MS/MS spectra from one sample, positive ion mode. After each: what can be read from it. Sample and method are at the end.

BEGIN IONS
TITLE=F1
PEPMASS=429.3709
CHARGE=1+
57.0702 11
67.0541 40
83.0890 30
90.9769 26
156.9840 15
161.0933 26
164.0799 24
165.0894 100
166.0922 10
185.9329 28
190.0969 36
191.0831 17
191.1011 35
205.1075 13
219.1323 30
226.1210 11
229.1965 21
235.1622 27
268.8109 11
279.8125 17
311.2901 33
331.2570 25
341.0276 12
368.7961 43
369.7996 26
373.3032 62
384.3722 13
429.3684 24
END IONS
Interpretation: Small ions: 67.0541 C5H7+, 57.0702 C4H9+.

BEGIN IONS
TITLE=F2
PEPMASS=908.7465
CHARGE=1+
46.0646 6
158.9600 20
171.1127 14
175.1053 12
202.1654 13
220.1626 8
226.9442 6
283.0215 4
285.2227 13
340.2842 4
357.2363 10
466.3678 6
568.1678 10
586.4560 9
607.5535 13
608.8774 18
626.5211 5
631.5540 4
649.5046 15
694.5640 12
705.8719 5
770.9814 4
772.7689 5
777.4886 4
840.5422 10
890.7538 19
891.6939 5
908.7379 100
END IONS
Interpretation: Small ions: 171.1127 C8H15N2O2+, 46.0646 C2H8N+.

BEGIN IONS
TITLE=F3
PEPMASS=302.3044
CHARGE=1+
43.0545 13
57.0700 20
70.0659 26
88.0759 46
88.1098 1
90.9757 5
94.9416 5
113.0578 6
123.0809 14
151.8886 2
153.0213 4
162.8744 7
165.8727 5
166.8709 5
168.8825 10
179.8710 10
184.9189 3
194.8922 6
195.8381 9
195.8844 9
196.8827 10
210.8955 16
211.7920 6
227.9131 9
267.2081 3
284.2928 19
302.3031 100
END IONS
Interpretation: Ion formula C18H40NO2+; adduct and structure open.

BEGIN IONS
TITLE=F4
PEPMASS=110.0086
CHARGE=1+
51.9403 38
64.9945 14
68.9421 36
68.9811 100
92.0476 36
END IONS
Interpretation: Likely inorganic or metal-containing ion. Confidence 0.65.

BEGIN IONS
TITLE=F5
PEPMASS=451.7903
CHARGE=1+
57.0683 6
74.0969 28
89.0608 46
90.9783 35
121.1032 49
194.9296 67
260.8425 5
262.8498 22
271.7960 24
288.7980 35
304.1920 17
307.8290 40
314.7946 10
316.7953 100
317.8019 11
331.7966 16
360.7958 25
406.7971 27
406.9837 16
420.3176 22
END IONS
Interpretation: Likely inorganic or metal-containing ion. Confidence 0.65.

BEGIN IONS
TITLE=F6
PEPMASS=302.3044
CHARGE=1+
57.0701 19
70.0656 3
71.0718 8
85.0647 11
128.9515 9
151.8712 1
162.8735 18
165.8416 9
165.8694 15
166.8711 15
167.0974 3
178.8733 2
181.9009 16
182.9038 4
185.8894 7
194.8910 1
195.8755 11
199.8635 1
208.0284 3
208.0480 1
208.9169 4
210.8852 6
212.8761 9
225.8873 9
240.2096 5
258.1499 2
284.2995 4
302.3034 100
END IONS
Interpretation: Tentative composition C18H40NO2+.

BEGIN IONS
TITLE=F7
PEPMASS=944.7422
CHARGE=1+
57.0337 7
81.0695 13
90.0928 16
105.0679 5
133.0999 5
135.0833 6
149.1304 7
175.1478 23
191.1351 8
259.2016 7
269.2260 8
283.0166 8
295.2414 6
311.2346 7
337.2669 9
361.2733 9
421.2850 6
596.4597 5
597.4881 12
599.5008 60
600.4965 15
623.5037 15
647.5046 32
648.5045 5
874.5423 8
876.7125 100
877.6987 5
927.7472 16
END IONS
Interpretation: Small ions: 81.0695 C6H9+, 57.0337 C3H5O+.

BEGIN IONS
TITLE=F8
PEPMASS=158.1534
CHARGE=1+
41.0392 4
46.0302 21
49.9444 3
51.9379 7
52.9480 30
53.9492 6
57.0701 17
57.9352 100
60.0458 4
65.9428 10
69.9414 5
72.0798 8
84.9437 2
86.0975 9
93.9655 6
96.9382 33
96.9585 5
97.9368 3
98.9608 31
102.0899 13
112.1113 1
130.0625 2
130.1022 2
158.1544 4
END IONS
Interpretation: Tentative composition C9H20NO+. The call may need more than this one scan. Some main peaks are unassigned, so the spectrum may be mixed.

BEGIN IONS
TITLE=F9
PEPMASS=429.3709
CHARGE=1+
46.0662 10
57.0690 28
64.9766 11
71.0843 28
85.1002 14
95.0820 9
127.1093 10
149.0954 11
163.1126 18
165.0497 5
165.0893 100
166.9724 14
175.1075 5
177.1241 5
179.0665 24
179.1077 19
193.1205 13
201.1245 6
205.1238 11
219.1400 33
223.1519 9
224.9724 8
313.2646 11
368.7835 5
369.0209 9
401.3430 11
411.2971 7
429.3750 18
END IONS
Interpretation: Ion formula C29H49O2+; adduct and structure open.

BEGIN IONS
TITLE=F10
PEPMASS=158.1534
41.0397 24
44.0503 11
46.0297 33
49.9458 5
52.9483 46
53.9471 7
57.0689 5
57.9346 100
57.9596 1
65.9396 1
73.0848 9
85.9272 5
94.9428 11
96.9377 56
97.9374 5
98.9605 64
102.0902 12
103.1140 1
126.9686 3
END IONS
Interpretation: Tentative composition C9H20NO+. The call may need more than this one scan. Some main peaks are unassigned, so the spectrum may be mixed.

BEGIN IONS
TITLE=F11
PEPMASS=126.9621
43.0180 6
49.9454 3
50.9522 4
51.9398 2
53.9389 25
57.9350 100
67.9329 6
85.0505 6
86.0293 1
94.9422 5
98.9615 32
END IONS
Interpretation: Likely inorganic or metal-containing ion. Confidence 0.80.

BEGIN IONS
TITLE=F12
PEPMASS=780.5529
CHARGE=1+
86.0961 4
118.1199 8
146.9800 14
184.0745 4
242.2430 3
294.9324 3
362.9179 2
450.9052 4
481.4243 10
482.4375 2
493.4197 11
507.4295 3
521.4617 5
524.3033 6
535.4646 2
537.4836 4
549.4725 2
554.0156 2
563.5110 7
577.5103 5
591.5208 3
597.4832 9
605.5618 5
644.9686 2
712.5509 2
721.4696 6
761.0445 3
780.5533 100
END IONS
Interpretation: Tentative composition C44H79NO8P+.

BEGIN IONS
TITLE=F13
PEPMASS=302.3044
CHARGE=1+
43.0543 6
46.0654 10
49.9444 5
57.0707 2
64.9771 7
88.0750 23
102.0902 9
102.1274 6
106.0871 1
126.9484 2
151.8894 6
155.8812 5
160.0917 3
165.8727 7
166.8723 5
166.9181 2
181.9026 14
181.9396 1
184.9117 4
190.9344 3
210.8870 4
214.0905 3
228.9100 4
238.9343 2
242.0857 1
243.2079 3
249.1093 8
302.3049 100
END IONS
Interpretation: Ion formula C18H40NO2+; adduct and structure open.

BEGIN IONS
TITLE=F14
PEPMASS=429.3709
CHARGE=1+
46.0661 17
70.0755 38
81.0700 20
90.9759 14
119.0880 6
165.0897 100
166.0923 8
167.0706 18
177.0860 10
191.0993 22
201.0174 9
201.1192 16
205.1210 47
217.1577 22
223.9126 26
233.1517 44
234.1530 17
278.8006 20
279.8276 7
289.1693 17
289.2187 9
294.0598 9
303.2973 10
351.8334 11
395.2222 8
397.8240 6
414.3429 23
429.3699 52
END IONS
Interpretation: Tentative composition C29H49O2+.

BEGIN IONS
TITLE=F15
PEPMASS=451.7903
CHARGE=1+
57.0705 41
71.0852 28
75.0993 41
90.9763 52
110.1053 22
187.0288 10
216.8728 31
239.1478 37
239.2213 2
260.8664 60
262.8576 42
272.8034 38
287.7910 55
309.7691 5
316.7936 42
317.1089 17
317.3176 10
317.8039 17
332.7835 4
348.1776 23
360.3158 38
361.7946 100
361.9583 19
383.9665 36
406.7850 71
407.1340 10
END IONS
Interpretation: Likely inorganic or metal-containing ion. Confidence 0.65.

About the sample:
Sample origin: Homo sapiens
Mass spectrometer: 6545 Q-TOF LC/MS
Study: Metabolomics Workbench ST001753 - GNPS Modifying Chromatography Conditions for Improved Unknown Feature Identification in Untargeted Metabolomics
